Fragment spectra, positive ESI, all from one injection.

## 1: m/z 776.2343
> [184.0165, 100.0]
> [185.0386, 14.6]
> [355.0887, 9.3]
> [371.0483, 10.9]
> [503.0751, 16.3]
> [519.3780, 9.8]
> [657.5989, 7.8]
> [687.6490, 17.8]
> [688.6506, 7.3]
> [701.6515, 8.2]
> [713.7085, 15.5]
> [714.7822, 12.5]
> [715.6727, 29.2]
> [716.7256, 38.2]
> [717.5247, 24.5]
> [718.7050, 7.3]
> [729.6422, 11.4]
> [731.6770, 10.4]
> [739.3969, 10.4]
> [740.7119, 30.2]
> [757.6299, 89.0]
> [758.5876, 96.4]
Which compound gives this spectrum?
Reads as siloxane background ion. A better scan would help confirm this. Confidence 0.93. Retention time: 841 s.

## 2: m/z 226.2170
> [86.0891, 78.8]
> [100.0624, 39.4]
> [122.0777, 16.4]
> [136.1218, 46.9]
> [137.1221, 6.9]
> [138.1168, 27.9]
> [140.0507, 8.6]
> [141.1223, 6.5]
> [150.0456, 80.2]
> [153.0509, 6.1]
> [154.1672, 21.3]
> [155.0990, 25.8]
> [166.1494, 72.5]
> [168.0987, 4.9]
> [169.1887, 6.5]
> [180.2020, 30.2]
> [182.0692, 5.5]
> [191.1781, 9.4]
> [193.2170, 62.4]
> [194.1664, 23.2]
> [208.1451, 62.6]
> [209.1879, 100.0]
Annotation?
Ion formula probably C14H28NO+. Much of the strong signal is not assigned to this ion. Retention time: 846 s.

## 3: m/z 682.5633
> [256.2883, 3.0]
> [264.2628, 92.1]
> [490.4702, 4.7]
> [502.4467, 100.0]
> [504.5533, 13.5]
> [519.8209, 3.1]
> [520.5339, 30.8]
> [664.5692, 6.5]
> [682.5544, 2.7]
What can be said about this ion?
Composition C40H76NO7+; not identified further. A better scan would help confirm this. Retention time: 859 s.

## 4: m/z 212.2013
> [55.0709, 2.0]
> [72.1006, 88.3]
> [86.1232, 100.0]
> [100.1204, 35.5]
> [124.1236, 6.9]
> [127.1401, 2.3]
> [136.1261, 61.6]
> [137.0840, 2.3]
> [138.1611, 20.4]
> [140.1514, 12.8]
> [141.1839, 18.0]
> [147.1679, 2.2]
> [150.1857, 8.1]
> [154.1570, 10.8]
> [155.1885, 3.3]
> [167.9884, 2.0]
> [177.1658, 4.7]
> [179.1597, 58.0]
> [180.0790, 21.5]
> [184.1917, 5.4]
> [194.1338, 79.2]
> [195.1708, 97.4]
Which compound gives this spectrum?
Ion formula probably C13H26NO+. Much of the strong signal is not assigned to this ion. Retention time: 861 s.

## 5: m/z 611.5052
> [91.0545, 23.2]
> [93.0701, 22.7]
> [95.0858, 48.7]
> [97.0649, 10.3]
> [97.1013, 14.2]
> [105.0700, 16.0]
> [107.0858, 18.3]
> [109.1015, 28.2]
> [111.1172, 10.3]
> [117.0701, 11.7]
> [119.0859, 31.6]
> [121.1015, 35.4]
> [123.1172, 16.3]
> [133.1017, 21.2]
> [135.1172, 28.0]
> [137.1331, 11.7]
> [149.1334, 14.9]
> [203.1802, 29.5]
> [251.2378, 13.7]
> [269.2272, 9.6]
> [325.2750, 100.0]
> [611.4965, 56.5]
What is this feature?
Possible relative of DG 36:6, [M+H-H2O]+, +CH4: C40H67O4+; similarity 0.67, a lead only. Tentative formulas, best first: C40H67O4+ 0.85. If right, neutral C40H66O4, [M+H]+. If C40H67O4+: assigned ions: 325.2750 C20H37O3+, 269.2272 C20H29+, 251.2378 C17H31O+, 203.1802 C15H23+, 149.1334 C11H17+, 137.1331 C10H17+, 135.1172 C10H15+, 133.1017 C10H13+, 123.1172 C9H15+, 121.1015 C9H13+, 119.0859 C9H11+, 117.0701 C9H9+, 111.1172 C8H15+, 109.1015 C8H13+, 107.0858 C8H11+, 105.0700 C8H9+, 97.1013 C7H13+, 97.0649 C6H9O+, 95.0858 C7H11+, 93.0701 C7H9+, 91.0545 C7H7+. Retention time: 863 s.

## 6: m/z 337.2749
> [95.0858, 7.5] = C7H11+
> [97.1014, 3.7] = C7H13+
> [107.0859, 2.3] = C8H11+
> [109.1016, 6.9] = C8H13+
> [111.1172, 2.0] = C8H15+
> [119.0859, 1.5] = C9H11+
> [121.1017, 3.1] = C9H13+
> [123.0811, 1.6] = C8H11O+
> [123.1172, 4.7] = C9H15+
> [133.1017, 2.2] = C10H13+
> [135.1177, 2.7] = C10H15+
> [137.1330, 2.6] = C10H17+
> [147.1174, 2.1] = C11H15+
> [149.1333, 2.6] = C11H17+
> [151.1489, 2.2] = C11H19+
> [161.1331, 2.3] = C12H17+
> [163.1488, 1.9] = C12H19+
> [191.1803, 1.6] = C14H23+
> [245.2277, 1.6] = C18H29+
> [263.2380, 2.8] = C18H31O+
> [319.2658, 3.3] = C21H35O2+
> [337.2754, 100.0] = C21H37O3+ (precursor)
What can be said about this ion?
A weak lead: MG 18:2, C21H38O4, [M+H-H2O]+. Confidence 0.64. Retention time: 868 s.

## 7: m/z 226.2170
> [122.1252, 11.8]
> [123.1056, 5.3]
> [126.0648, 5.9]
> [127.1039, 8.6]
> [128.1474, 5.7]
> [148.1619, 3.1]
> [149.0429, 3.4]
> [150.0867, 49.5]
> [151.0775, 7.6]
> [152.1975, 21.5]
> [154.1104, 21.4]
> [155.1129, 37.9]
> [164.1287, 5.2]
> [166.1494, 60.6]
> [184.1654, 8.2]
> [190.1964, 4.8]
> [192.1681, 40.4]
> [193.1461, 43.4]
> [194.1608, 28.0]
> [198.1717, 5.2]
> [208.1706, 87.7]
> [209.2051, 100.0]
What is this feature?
Ion formula probably C14H28NO+. A better scan would help confirm this. Much of the strong signal is not assigned to this ion. Retention time: 874 s.

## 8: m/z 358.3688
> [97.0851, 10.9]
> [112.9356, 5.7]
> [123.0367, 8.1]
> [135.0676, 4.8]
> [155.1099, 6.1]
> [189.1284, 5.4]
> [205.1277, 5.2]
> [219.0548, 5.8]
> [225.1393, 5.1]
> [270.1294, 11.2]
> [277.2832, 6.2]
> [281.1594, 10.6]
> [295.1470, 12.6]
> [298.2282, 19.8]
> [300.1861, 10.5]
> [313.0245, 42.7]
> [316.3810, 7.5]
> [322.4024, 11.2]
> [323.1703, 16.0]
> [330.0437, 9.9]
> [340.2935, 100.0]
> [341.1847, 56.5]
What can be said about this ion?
Ion formula probably C22H48NO2+. Much of the strong signal is not assigned to this ion. Retention time: 875 s.

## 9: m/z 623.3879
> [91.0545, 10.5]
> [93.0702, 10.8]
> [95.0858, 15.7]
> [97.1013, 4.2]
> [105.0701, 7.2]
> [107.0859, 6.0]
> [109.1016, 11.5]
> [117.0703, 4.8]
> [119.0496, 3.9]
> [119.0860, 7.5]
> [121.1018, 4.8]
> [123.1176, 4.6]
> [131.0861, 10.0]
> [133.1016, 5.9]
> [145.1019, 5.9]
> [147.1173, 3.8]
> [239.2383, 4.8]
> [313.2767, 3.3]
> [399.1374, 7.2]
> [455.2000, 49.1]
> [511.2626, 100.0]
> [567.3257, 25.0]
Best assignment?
Tentative formulas, best first: C38H56O5P+ 0.20. Losses from the precursor: C4H8 to 567.3257. Small ions: 145.1019 C11H13+, 133.1016 C10H13+, 131.0861 C10H11+, 119.0860 C9H11+, 109.1016 C8H13+, 107.0859 C8H11+, 105.0701 C8H9+, 95.0858 C7H11+, 93.0702 C7H9+, 91.0545 C7H7+. Retention time: 875 s.

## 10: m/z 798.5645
> [146.9823, 18.3] = C2H5NaO4P+
> [184.0741, 10.1]
> [339.2894, 2.6]
> [593.5199, 3.6]
> [615.4977, 100.0] = C37H68NaO5+
> [739.4894, 12.0] = C39H73NaO9P+
> [798.5702, 3.4] = C42H82NNaO9P+ (precursor)
Which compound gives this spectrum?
Likely formula C42H82NO9P ([M+Na]+, ion C42H82NNaO9P+). Confidence 0.76. Retention time: 875 s.

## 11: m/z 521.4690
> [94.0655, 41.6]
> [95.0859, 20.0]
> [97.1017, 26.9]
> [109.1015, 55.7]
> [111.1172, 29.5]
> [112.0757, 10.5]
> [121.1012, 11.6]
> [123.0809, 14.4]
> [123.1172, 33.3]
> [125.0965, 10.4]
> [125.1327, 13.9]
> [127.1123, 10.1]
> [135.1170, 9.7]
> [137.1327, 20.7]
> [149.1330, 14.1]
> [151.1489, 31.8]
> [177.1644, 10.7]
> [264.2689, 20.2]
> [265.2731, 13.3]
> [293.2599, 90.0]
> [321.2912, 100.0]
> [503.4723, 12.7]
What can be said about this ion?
Tentative formulas, best first: C32H61N2O3+ 0.74. If right, neutral C32H60N2O3, [M+H]+. If C32H61N2O3+: main product ions: 321.2912 C20H37N2O+, 293.2599 C18H33N2O+, 264.2689 C18H34N+, 177.1644 C13H21+, 151.1489 C11H19+, 149.1330 C11H17+, 137.1327 C10H17+, 135.1170 C10H15+, 127.1123 C8H15O+, 125.1327 C9H17+, 125.0965 C8H13O+, 123.1172 C9H15+, 123.0809 C8H11O+, 121.1012 C9H13+, 112.0757 C6H10NO+, 111.1172 C8H15+, 109.1015 C8H13+, 97.1017 C7H13+, 95.0859 C7H11+, 94.0655 C6H8N+. Retention time: 881 s.

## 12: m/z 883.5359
> [269.2311, 2.4]
> [293.1903, 5.1] = C21H25O+
> [311.1948, 4.0]
> [313.2166, 10.9] = C21H29O2+
> [367.2926, 14.9]
> [623.4792, 100.0]
> [641.5906, 3.2]
> [823.5032, 3.8]
> [864.6017, 3.7]
> [865.7398, 8.7]
Which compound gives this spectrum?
Probably PI 38:6, C47H79O13P, as [M+H]+. A better scan would help confirm this. Confidence 0.90. Retention time: 883 s.

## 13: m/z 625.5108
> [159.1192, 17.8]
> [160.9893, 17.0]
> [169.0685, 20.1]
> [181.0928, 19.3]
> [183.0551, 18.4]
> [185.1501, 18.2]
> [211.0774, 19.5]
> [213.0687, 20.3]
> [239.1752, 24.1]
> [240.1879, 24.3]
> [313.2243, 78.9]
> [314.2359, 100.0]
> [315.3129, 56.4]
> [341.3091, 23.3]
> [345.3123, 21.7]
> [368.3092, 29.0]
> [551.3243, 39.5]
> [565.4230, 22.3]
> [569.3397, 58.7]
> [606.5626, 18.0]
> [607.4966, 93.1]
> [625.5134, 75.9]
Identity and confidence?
Ion formula probably C41H67O4+. What was isolated is the M+2 isotope of that ion. Retention time: 885 s.

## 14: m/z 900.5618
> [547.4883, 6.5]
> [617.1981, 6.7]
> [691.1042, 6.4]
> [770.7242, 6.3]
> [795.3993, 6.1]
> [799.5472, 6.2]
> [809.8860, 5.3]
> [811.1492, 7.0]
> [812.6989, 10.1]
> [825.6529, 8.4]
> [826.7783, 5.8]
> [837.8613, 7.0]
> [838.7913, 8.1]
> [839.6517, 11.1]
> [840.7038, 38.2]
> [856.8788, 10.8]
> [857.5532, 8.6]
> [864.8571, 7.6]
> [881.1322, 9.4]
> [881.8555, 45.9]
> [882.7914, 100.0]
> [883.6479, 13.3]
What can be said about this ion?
Ion formula probably C47H83NO13P+. This ion alone may not settle the call. Much of the strong signal is not assigned to this ion. Retention time: 889 s.

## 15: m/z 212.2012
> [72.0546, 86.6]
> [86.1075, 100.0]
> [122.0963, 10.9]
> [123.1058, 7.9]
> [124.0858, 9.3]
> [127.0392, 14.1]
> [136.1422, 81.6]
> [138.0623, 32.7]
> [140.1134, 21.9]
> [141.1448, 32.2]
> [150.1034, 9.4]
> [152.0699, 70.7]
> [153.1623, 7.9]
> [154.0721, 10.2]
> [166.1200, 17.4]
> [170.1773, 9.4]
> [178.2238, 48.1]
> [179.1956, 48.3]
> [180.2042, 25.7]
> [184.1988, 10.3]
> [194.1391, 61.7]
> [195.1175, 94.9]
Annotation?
Ion formula probably C13H26NO+. Much of the strong signal is not assigned to this ion. Retention time: 890 s.

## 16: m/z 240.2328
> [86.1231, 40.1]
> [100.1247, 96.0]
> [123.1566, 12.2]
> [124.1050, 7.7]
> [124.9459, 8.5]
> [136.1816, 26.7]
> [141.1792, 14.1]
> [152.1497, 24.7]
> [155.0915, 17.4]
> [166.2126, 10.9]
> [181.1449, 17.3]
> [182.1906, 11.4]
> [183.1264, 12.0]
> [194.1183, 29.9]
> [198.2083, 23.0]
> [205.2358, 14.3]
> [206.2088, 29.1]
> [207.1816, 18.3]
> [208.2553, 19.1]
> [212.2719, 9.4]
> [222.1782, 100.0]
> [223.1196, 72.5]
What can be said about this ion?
Ion formula probably C15H30NO+. Much of the strong signal is not assigned to this ion. Retention time: 895 s.

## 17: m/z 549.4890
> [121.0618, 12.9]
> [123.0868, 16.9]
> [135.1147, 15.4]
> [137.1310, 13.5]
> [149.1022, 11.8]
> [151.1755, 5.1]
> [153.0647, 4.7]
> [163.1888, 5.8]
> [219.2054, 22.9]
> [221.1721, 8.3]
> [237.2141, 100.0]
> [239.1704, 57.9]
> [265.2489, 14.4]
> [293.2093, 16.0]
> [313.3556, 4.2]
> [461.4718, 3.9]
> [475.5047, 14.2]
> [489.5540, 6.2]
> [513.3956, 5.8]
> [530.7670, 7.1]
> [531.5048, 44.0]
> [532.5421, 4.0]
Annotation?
Composition C35H65O4+; not identified further. A better scan would help confirm this. Much of the strong signal is not assigned to this ion. Retention time: 896 s.

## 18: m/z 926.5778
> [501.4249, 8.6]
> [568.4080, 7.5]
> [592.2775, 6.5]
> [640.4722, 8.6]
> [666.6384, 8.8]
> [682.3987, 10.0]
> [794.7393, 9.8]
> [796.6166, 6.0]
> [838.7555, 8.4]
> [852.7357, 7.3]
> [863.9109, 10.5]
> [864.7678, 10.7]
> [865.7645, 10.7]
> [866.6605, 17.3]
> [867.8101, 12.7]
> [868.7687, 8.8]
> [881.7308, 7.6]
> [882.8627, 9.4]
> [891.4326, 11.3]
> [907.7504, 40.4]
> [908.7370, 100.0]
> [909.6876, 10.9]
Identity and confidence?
Ion formula probably C49H85NO13P+. Much of the strong signal is not assigned to this ion. Retention time: 897 s.

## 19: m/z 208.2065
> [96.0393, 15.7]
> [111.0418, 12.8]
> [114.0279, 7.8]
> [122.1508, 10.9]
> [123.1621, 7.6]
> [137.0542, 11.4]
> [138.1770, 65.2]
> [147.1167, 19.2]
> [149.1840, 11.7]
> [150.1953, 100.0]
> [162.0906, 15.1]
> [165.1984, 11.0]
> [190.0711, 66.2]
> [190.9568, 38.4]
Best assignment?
Ion formula probably C14H26N+. Much of the strong signal is not assigned to this ion. Retention time: 900 s.

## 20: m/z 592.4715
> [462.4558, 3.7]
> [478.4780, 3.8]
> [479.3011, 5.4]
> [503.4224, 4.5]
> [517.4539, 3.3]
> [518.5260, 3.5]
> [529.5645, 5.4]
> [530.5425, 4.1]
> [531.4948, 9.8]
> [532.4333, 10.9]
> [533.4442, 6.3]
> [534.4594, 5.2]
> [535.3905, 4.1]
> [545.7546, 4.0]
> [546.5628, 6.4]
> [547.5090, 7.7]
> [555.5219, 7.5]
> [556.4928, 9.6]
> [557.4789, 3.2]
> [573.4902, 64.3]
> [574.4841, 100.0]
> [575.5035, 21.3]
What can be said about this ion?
Composition C32H67NO6P+; not identified further. A better scan would help confirm this. Much of the strong signal is not assigned to this ion. Retention time: 901 s.

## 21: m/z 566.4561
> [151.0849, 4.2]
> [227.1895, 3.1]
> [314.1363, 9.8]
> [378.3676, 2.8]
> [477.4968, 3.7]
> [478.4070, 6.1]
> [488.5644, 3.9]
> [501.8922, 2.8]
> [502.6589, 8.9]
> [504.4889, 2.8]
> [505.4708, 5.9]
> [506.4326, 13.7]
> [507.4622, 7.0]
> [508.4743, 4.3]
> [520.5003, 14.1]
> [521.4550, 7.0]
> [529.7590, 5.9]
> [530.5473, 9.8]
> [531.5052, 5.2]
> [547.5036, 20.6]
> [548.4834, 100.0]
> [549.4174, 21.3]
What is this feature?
Composition C30H65NO6P+; not identified further. A better scan would help confirm this. Much of the strong signal is not assigned to this ion. Retention time: 903 s.

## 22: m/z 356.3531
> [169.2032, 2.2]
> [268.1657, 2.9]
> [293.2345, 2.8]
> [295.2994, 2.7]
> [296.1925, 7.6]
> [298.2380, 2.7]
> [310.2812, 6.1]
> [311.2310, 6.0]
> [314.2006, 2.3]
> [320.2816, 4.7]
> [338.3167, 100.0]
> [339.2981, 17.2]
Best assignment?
Ion formula probably C22H46NO2+. Retention time: 911 s.

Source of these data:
Sample origin: Homo sapiens
Acquired on: LTQ Orbitrap Velos
Strain: HEK293T-ACE2
Time: 24 h
Treatment: SARS-CoV-2 infection (USA-WA1/2020)
Material: cells
Project: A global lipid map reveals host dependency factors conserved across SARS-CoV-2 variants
